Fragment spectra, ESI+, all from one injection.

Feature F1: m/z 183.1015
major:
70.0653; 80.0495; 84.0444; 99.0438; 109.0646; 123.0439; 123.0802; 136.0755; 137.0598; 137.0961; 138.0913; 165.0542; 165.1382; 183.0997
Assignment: Mass differences fit CH2O2 to 137.0961, C2H6O to 137.0598, C2H4O2 to 123.0802. Small ions: 138.0913 C8H12NO+, 137.0961 C9H13O+, 137.0598 C8H9O2+, 136.0755 C8H10NO+, 123.0802 C8H11O+, 123.0439 C7H7O2+, 109.0646 C7H9O+, 99.0438 C5H7O2+. No confident formula. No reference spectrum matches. Eluted at 0.8 min.

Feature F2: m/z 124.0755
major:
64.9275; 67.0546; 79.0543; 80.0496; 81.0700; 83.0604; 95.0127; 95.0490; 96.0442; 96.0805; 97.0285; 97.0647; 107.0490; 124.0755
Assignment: The ion is C7H10NO+. Possibly formed in the source. Eluted at 0.6 min.
Annotated peaks: 67.0546 = C5H7+; 79.0543 = C6H7+; 80.0496 = C5H6N+; 81.0700 = C6H9+; 95.0490 = C6H7O+; 96.0442 = C5H6NO+; 96.0805 = C6H10N+; 97.0647 = C6H9O+; 107.0490 = C7H7O+; 124.0755 = C7H10NO+ (precursor)

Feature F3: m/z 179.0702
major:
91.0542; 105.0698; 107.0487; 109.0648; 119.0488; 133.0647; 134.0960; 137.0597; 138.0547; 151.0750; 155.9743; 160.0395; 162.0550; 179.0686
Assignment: Mass differences fit CO to 151.0750, CH2O2 to 133.0647, C2H4O2 to 119.0488, C2H2O3 to 105.0698. Small ions: 138.0547 C7H8NO2+, 109.0648 C7H9O+, 105.0698 C8H9+, 91.0542 C7H7+. No confident formula. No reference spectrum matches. Eluted at 0.7 min.

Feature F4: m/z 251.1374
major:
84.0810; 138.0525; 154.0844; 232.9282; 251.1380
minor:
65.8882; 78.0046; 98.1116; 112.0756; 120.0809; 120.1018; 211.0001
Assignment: Small ions: 120.1018 C5H14NO2+, 120.0809 C8H10N+, 112.0756 C6H10NO+, 84.0810 C5H10N+. No confident formula. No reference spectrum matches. Eluted at 0.9 min.

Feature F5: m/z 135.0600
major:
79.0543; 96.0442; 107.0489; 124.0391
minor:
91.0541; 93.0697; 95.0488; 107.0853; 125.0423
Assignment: No confident formula. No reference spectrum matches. Eluted at 1.0 min.

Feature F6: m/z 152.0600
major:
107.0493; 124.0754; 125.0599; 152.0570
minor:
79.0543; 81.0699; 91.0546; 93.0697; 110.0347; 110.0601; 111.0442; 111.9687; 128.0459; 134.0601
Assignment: Small ions: 111.0442 C6H7O2+, 110.0601 C6H8NO+, 107.0493 C7H7O+, 91.0546 C7H7+, 79.0543 C6H7+. No confident formula. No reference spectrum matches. Eluted at 0.8 min.

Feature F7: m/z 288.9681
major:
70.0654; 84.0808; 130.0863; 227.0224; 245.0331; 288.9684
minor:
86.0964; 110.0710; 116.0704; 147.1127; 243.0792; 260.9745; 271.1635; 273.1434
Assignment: Mass differences fit CO to 260.9745. Small ions: 86.0964 C5H12N+, 84.0808 C5H10N+, 70.0654 C4H8N+. No confident formula. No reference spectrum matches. Eluted at 0.7 min.

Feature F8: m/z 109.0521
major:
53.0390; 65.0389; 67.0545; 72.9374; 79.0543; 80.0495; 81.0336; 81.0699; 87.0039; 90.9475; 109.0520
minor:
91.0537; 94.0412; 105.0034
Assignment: Small ions: 81.0336 C5H5O+, 80.0495 C5H6N+, 79.0543 C6H7+, 67.0545 C5H7+, 65.0389 C5H5+, 53.0390 C4H5+. No confident formula. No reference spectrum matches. Eluted at 0.8 min.

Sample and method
Sample origin: Mus musculus
Instrument: Q Exactive
Preparation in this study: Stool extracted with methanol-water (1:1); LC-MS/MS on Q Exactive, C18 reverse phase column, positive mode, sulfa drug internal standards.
Sample metadata: strain: C57BL/6N; treatment: MV; material: stool; time: pre sleep deprivation; extract: methanol-water (1:1); sleep: ad libitum; latitude and longitude as deposited: 42.06 N, 87.67 W; method: C18 reverse phase, positive mode, Q Exactive
Study: ONR Primary - Stool
